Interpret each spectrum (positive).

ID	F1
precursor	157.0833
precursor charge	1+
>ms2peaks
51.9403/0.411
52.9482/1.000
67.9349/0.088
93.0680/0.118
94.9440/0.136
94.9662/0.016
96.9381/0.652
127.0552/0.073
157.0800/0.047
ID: Reads as inorganic or metal-containing ion. Estimated probability 0.80.

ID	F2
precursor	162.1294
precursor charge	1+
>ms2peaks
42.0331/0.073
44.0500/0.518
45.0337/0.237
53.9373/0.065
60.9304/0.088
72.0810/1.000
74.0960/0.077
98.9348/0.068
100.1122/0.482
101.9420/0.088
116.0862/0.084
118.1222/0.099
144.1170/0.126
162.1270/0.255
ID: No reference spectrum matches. No formula scored well. By mass alone: 100.1122 C6H14N+, 74.0960 C4H12N+, 72.0810 C4H10N+, 44.0500 C2H6N+.

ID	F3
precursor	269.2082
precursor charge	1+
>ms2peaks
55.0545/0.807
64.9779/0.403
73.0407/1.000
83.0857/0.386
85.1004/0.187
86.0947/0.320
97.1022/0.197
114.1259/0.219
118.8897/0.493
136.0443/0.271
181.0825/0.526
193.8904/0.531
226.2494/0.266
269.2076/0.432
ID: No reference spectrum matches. No formula scored well. By mass alone: 85.1004 C6H13+, 55.0545 C4H7+.

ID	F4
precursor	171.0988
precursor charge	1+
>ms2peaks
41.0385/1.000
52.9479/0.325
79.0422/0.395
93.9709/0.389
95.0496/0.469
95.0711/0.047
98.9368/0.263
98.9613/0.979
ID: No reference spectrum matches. No formula scored well. By mass alone: 95.0496 C6H7O+.

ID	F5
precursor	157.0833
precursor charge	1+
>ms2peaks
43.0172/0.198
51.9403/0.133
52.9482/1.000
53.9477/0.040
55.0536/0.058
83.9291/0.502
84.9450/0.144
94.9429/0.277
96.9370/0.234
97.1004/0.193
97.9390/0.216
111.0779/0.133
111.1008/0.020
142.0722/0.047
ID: Reads as inorganic or metal-containing ion. Estimated probability 0.80.

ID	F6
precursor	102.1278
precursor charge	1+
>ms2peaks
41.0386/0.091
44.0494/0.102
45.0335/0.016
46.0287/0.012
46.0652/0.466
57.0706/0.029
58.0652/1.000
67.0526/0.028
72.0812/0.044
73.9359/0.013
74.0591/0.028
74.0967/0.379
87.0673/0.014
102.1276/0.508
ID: [M+H]+ of C6H15N, probably Triethylamine, CCN(CC)CC. Likely class: Organonitrogen compounds. Estimated probability 0.80.
Peak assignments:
41.0386: C3H5+
44.0494: C2H6N+
46.0652: C2H8N+
58.0652: C3H8N+
72.0812: C4H10N+
74.0967: C4H12N+
102.1276: C6H16N+ precursor
Structure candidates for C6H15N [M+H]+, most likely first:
Triethylamine, CCN(CC)CC 80%
none of these 20%

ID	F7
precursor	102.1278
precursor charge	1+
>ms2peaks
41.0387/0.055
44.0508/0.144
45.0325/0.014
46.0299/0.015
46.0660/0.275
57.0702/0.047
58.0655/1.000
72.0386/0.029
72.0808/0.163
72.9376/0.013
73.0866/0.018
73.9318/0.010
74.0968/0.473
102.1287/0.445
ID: [M+H]+ of C6H15N, probably Triethylamine, CCN(CC)CC. Likely class: Organonitrogen compounds. Estimated probability 0.80.
Peak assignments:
41.0387: C3H5+
46.0660: C2H8N+
57.0702: C4H9+
58.0655: C3H8N+
72.0808: C4H10N+
74.0968: C4H12N+
102.1287: C6H16N+ precursor
Structure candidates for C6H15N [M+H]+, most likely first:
Triethylamine, CCN(CC)CC 80%
none of these 20%

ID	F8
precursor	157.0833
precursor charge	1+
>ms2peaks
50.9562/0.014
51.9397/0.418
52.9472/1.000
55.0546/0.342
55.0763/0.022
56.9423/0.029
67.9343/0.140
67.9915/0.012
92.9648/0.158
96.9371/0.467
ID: Reads as inorganic or metal-containing ion. Estimated probability 0.80.

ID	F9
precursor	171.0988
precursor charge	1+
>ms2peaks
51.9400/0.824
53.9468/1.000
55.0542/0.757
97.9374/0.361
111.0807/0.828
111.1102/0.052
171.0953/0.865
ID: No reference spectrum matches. No formula scored well.

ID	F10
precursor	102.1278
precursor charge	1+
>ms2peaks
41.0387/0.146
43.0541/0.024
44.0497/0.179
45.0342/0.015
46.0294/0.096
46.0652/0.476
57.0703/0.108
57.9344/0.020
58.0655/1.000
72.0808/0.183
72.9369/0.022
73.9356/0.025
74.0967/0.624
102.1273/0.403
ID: [M+H]+ of C6H15N, probably Triethylamine, CCN(CC)CC. Likely class: Organonitrogen compounds. Estimated probability 0.80.
Peak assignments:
41.0387: C3H5+
44.0497: C2H6N+
46.0652: C2H8N+
57.0703: C4H9+
58.0655: C3H8N+
72.0808: C4H10N+
74.0967: C4H12N+
102.1273: C6H16N+ precursor
Structure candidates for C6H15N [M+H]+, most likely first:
Triethylamine, CCN(CC)CC 80%
none of these 20%

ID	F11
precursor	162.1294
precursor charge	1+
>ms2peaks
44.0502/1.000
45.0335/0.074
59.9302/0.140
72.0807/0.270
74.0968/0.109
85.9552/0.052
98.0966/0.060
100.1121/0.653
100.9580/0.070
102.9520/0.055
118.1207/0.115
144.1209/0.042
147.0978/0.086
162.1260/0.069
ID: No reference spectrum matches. No formula scored well. By mass alone: 100.1121 C6H14N+, 72.0807 C4H10N+, 44.0502 C2H6N+.

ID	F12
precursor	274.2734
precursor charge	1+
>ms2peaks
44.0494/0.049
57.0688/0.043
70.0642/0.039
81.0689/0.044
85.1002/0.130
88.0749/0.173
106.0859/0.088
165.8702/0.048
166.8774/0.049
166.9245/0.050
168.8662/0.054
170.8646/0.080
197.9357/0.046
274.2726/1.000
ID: [M+H]+ of C16H35NO2; a weak lead is Lauryldiethanolamine, CCCCCCCCCCCCN(CCO)CCO or something close to it. Likely class: Organonitrogen compounds. Estimated probability 0.58.
Peak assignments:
44.0494: C2H6N+
57.0688: C4H9+
70.0642: C4H8N+
81.0689: C6H9+
85.1002: C6H13+
88.0749: C4H10NO+
106.0859: C4H12NO2+
274.2726: C16H36NO2+ precursor
Structure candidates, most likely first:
Lauryldiethanolamine, CCCCCCCCCCCCN(CCO)CCO as [M+H]+ 58%
Palmitic acid, CCCCCCCCCCCCCCCC(=O)O as [M+NH4]+ 7%
none of these 35%

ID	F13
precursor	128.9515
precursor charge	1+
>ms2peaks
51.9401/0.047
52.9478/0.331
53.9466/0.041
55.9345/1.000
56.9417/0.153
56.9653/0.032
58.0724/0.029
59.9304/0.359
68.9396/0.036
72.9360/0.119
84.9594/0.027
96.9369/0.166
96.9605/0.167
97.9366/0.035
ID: Reads as inorganic or metal-containing ion. Estimated probability 0.80.

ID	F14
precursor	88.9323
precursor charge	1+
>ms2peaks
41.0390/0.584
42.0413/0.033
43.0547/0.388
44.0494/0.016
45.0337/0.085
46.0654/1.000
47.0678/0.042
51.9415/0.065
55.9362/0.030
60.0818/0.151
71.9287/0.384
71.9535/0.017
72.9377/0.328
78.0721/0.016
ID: Reads as iron adduct ion (FeHO2+). Estimated probability 0.97.

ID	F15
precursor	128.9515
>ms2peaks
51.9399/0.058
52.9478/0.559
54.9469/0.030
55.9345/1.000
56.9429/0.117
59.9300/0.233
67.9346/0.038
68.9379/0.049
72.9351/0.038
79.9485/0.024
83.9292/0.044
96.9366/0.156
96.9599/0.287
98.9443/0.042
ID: Reads as inorganic or metal-containing ion. Estimated probability 0.80.

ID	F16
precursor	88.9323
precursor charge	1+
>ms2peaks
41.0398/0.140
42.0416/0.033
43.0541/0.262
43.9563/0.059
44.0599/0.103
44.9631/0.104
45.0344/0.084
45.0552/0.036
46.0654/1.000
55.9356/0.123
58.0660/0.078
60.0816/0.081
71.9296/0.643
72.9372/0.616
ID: Reads as iron adduct ion (FeHO2+). Estimated probability 0.97.

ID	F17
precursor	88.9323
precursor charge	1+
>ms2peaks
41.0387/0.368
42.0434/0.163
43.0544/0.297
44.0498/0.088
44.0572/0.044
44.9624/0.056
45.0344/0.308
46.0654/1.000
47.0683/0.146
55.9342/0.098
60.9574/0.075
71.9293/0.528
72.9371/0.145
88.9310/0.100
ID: Reads as iron adduct ion (FeHO2+). Estimated probability 0.97.

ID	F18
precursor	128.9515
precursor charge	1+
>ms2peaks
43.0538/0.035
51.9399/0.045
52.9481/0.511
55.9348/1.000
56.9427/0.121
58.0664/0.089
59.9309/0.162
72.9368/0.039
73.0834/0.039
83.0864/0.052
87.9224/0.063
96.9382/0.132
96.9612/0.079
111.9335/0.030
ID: Reads as inorganic or metal-containing ion. Estimated probability 0.80.

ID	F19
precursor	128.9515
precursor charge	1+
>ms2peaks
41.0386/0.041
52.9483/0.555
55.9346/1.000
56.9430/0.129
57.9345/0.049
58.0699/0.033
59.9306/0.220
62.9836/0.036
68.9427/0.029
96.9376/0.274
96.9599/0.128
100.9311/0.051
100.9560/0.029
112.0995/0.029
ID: Reads as inorganic or metal-containing ion. Estimated probability 0.80.

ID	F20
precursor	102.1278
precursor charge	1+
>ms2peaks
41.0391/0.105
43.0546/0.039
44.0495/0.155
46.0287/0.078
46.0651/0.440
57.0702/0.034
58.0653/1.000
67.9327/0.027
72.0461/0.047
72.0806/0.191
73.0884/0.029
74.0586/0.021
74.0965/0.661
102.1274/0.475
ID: [M+H]+ of C6H15N, probably Triethylamine, CCN(CC)CC. Likely class: Organonitrogen compounds. Estimated probability 0.80.
Peak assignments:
41.0391: C3H5+
44.0495: C2H6N+
46.0651: C2H8N+
58.0653: C3H8N+
72.0806: C4H10N+
74.0965: C4H12N+
102.1274: C6H16N+ precursor
Structure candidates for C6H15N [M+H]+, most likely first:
Triethylamine, CCN(CC)CC 80%
none of these 20%

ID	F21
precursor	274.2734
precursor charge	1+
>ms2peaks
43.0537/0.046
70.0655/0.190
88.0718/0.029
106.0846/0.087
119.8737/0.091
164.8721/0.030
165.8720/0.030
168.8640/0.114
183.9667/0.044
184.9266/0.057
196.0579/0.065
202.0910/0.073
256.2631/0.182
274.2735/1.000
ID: [M+H]+ of C16H35NO2; a weak lead is Lauryldiethanolamine, CCCCCCCCCCCCN(CCO)CCO or something close to it.

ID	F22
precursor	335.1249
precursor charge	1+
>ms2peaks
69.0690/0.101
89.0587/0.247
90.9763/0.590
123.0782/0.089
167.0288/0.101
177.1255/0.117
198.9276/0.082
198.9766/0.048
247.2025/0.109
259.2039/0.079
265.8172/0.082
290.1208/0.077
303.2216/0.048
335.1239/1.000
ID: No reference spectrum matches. No formula scored well. By mass alone: 89.0587 C4H9O2+, 69.0690 C5H9+. Possible markers: 89.0587 (polyethylene glycol unit).

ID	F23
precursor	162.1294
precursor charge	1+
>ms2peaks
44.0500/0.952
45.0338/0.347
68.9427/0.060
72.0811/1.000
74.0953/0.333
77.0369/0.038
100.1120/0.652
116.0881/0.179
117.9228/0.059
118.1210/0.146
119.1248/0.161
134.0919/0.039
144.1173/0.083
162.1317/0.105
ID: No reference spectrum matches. No formula scored well. Precursor loses C2H6O to 116.0881. By mass alone: 100.1120 C6H14N+, 74.0953 C4H12N+, 72.0811 C4H10N+, 44.0500 C2H6N+.

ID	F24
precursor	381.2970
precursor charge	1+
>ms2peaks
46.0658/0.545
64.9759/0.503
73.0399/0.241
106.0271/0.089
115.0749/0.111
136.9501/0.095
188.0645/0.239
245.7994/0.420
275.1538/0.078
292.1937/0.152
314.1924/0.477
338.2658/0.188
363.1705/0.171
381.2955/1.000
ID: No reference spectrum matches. No formula scored well. By mass alone: 73.0399 C2H5N2O+, 46.0658 C2H8N+.

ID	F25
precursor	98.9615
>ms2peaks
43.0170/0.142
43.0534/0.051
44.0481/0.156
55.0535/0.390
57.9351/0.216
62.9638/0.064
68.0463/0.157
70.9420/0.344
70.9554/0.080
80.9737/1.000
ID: Reads as inorganic or metal-containing ion. Estimated probability 0.80.

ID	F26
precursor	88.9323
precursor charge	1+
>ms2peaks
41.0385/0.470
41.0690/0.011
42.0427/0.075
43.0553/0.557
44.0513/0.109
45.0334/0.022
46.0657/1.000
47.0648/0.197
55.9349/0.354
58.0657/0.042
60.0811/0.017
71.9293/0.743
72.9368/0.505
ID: Reads as iron adduct ion (FeHO2+). Estimated probability 0.97.

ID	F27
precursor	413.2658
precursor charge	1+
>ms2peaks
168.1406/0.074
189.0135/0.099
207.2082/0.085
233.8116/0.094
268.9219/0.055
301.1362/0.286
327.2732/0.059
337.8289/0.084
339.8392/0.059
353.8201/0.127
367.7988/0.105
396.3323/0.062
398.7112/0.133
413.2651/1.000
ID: Ion formula probably C24H38NaO4+.

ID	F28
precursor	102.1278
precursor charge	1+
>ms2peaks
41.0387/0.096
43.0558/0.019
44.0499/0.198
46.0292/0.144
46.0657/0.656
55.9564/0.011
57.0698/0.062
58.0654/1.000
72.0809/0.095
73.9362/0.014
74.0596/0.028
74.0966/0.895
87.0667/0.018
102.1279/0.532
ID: [M+H]+ of C6H15N, probably Triethylamine, CCN(CC)CC. Likely class: Organonitrogen compounds. Estimated probability 0.80.
Peak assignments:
41.0387: C3H5+
44.0499: C2H6N+
46.0657: C2H8N+
57.0698: C4H9+
58.0654: C3H8N+
72.0809: C4H10N+
74.0966: C4H12N+
102.1279: C6H16N+ precursor
Structure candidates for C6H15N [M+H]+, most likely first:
Triethylamine, CCN(CC)CC 80%
none of these 20%

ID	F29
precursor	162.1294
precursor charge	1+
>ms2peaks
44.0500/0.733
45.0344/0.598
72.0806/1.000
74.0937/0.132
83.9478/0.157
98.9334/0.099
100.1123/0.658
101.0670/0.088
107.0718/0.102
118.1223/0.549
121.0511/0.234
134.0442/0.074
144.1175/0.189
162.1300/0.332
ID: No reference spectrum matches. No formula scored well. Precursor loses H2O to 144.1175. By mass alone: 100.1123 C6H14N+, 72.0806 C4H10N+, 44.0500 C2H6N+.

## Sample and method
Species: Homo sapiens
Instrument: 6545 Q-TOF LC/MS
Study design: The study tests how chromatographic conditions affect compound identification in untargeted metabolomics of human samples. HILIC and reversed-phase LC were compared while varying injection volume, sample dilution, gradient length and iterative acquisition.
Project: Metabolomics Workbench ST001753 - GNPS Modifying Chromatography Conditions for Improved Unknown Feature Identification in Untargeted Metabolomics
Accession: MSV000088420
